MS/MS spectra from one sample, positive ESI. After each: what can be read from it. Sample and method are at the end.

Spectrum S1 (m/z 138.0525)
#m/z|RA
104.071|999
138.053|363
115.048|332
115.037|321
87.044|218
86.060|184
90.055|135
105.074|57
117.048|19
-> The ion is C5H9NNaO2+. This ion alone may not settle the call. Some main peaks are unassigned, so the spectrum may be mixed.

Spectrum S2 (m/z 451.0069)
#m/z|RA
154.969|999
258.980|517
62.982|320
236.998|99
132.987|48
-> Likely inorganic or metal-containing ion.

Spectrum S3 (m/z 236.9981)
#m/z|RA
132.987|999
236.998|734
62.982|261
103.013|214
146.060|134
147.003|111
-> Likely inorganic or metal-containing ion.

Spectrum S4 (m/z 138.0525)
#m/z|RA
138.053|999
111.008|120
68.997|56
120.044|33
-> The ion is C5H9NNaO2+. Possibly formed in the source.

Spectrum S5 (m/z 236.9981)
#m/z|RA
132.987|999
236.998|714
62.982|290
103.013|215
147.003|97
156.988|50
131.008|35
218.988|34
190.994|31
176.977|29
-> Likely inorganic or metal-containing ion.

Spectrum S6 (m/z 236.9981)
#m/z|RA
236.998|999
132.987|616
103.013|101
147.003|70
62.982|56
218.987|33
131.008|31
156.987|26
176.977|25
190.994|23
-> Likely inorganic or metal-containing ion. A better scan would help confirm this.

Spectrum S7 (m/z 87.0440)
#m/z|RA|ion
87.044|999|precursor
45.034|172|C2H5O+
43.018|154|C2H3O+
-> Likely formula C4H6O2 ([M+H]+, ion C4H7O2+).
Ranked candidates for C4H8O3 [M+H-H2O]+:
3-hydroxybutyric acid, CC(O)CC(=O)O: 14%
something else: 86%

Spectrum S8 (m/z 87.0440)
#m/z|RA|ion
87.044|999|precursor
45.033|185|C2H5O+
43.018|149|C2H3O+
70.073|143|
44.049|128|
-> Likely formula C4H6O2 ([M+H]+, ion C4H7O2+).

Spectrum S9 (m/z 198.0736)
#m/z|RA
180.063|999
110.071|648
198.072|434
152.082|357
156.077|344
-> Likely formula C7H13NO4 ([M+Na]+, ion C7H13NNaO4+).

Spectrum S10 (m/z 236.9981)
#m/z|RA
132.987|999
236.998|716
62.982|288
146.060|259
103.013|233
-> Likely inorganic or metal-containing ion. A better scan would help confirm this.

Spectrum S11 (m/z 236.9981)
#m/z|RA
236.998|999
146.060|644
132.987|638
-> Likely inorganic or metal-containing ion. A better scan would help confirm this.

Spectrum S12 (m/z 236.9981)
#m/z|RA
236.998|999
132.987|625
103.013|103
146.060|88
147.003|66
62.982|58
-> Likely inorganic or metal-containing ion. A better scan would help confirm this.

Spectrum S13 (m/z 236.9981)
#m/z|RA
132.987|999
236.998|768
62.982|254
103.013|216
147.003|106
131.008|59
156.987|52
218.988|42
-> Likely inorganic or metal-containing ion.

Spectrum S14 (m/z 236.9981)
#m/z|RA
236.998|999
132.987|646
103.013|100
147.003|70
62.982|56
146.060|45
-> Likely inorganic or metal-containing ion.

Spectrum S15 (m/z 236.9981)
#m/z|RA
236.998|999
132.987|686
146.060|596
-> Likely inorganic or metal-containing ion. A better scan would help confirm this.

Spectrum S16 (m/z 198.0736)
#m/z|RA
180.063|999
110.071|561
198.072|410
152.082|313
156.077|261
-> Likely formula C7H13NO4 ([M+Na]+, ion C7H13NNaO4+).

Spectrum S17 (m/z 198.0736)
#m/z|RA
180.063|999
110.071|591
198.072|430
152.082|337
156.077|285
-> Likely formula C7H13NO4 ([M+Na]+, ion C7H13NNaO4+).

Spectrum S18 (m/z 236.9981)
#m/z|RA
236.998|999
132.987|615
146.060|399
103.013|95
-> Likely inorganic or metal-containing ion. A better scan would help confirm this.

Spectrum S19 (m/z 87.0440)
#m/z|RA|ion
87.044|999|precursor
45.034|527|C2H5O+
43.018|275|C2H3O+
70.037|48|
-> The ion is C4H7O2+.
Ranked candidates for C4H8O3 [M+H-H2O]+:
3-hydroxybutyric acid, CC(O)CC(=O)O: 22%
something else: 78%

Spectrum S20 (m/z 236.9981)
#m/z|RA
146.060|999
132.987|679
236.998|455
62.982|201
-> Likely inorganic or metal-containing ion. A better scan would help confirm this.

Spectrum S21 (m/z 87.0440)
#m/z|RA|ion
87.044|999|precursor
45.034|175|C2H5O+
43.018|128|C2H3O+
70.037|21|
-> The ion is C4H7O2+.
Ranked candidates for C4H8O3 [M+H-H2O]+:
3-hydroxybutyric acid, CC(O)CC(=O)O: 22%
something else: 78%

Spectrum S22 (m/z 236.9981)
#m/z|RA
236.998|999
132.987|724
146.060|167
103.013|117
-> Likely inorganic or metal-containing ion. A better scan would help confirm this.

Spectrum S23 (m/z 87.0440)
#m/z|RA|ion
87.044|999|precursor
45.034|177|C2H5O+
43.018|126|C2H3O+
70.037|25|
68.982|18|
69.033|7|
-> The ion is C4H7O2+.
Ranked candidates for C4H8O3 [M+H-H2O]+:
3-hydroxybutyric acid, CC(O)CC(=O)O: 22%
something else: 78%

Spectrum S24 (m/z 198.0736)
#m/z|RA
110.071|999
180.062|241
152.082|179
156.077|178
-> Likely formula C7H13NO4 ([M+Na]+, ion C7H13NNaO4+).

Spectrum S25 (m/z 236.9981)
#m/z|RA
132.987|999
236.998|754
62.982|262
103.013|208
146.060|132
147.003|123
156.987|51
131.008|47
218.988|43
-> Likely inorganic or metal-containing ion.

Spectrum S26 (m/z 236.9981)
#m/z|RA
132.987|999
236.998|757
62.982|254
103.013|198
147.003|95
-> Likely inorganic or metal-containing ion.

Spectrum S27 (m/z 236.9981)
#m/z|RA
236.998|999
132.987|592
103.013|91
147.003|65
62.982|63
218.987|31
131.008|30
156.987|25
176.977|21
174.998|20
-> Likely inorganic or metal-containing ion. A better scan would help confirm this.

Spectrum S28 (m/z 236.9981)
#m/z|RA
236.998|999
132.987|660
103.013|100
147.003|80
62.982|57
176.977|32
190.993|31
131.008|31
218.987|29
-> Likely inorganic or metal-containing ion. A better scan would help confirm this.

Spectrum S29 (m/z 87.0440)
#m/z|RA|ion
87.044|999|precursor
45.034|165|C2H5O+
43.018|135|C2H3O+
70.037|23|
-> The ion is C4H7O2+.
Ranked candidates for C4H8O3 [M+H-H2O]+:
3-hydroxybutyric acid, CC(O)CC(=O)O: 22%
something else: 78%

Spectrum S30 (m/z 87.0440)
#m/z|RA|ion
87.044|999|precursor
45.034|174|C2H5O+
43.018|145|C2H3O+
68.982|33|
-> The ion is C4H7O2+.
Ranked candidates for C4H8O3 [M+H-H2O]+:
3-hydroxybutyric acid, CC(O)CC(=O)O: 22%
something else: 78%

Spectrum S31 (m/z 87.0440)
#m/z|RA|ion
87.044|999|precursor
45.034|199|C2H5O+
43.018|155|C2H3O+
68.982|47|
-> The ion is C4H7O2+.
Ranked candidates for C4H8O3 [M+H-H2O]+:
3-hydroxybutyric acid, CC(O)CC(=O)O: 22%
something else: 78%

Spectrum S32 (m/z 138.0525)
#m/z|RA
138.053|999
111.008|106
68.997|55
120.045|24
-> The ion is C5H9NNaO2+. Possibly formed in the source.

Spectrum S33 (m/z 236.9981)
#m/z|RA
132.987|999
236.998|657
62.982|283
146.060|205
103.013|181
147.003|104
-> Likely inorganic or metal-containing ion. A better scan would help confirm this.

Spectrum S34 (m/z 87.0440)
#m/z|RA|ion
87.044|999|precursor
45.034|512|C2H5O+
43.018|276|C2H3O+
-> Likely formula C4H6O2 ([M+H]+, ion C4H7O2+).
Ranked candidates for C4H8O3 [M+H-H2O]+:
3-hydroxybutyric acid, CC(O)CC(=O)O: 14%
something else: 86%
